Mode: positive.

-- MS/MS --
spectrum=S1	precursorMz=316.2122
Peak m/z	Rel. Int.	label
81.067	5
85.066	2
102.091	24	C5H12NO+
123.113	8
139.072	2
181.863	2
210.089	2
212.000	2
251.020	2
316.212	100	C16H30NO5+ precursor
Interpretation: Best ion formula, uncertain: C16H30NO5+. Retention 108 s.
Ranked candidates for C16H29NO5 [M+H]+: COC(=O)CCC(=O)OCCN1C(C)(C)CC(O)CC1(C)C: 0.19 | none of these: 0.81

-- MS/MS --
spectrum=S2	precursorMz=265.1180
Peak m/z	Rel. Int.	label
85.027	4
91.054	9	C7H7+
129.066	14	C5H9N2O2+
130.050	100	C5H8NO3+
131.053	7
136.073	9
147.080	7	C10H11O+
247.105	5
248.099	12
265.118	36	C13H17N2O4+ precursor
Interpretation: [M+H]+ of C13H16N2O4; best candidate, uncertain: Phenylacetylglutamine, NC(=O)CCC(NC(=O)Cc1ccccc1)C(=O)O. This scan alone may not settle the call. Retention 105 s.
Ranked candidates for C13H16N2O4 [M+H]+: Phenylacetylglutamine, NC(=O)CCC(NC(=O)Cc1ccccc1)C(=O)O: 0.52 | none of these: 0.48

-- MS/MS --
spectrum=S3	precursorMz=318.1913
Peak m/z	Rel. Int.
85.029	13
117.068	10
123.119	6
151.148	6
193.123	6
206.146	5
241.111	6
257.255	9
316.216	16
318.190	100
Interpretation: Best ion formula, uncertain: C15H28NO6+. This scan alone may not settle the call. Retention 112 s.

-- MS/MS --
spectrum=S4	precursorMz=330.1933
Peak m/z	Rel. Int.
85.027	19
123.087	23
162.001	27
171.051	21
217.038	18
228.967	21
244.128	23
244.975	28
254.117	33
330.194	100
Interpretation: Formula: undetermined. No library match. Retention 115 s.

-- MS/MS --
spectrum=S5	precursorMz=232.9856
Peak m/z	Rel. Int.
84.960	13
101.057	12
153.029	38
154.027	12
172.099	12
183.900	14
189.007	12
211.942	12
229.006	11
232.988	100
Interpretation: Precursor loses SO3 to 153.029. Low-mass fragments fit 153.029 C6H5N2O3+. Formula: undetermined. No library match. Retention 114 s.

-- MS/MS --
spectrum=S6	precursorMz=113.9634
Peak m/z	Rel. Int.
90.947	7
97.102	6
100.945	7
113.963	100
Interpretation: Likely iron adduct ion: FeC2H4NO+. This scan alone may not settle the call. Retention 111 s.

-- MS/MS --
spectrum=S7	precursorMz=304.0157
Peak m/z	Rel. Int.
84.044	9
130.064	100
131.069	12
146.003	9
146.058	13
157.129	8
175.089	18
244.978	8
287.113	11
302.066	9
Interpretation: Low-mass fragments fit 84.044 C4H6NO+. Formula: undetermined. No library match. Retention 117 s.

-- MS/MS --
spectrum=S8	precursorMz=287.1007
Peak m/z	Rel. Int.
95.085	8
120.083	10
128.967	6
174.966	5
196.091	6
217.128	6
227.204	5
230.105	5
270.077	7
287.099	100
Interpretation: Best ion formula, uncertain: C13H16N2NaO4+. This scan alone may not settle the call. Retention 104 s.

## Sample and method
Organism: Homo sapiens
Mass spectrometer: maXis 4G
Study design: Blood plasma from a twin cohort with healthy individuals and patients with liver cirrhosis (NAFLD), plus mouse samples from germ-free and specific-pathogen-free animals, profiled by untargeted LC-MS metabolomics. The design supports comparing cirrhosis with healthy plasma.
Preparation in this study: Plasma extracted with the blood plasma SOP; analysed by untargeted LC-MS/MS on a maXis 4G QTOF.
Clinical group: liver cirrhosis
Material: blood plasma
Title: Nobel twin study blood plasma
